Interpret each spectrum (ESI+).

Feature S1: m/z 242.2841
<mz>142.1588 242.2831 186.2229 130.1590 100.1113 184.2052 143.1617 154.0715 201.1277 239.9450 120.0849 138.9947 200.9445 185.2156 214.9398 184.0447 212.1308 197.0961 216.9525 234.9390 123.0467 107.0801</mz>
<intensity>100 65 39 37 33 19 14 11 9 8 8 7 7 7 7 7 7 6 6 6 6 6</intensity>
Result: Mass differences fit C4H8 to 186.2229. Ion formula C16H36N+; adduct and structure open. Likely class: Organonitrogen compounds. This scan alone may not settle the call. Observed at 286 s.

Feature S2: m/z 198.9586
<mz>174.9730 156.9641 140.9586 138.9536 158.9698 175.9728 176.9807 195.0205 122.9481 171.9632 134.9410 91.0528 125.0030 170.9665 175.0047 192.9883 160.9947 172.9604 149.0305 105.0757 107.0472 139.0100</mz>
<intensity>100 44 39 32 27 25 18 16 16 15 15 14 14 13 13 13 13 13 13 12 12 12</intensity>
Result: No confident formula. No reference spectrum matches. Observed at 280 s.

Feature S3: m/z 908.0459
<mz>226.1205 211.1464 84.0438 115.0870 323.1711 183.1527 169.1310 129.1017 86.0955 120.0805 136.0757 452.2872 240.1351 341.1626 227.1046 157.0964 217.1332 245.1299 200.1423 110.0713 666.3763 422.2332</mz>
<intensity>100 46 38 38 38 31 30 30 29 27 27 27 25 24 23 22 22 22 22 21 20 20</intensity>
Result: No confident formula. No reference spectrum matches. Observed at 310 s.

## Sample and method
Instrument: maXis
Run type: blank
Method: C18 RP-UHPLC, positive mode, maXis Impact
Title: Breast Milk metabolomics - Solvent Screen
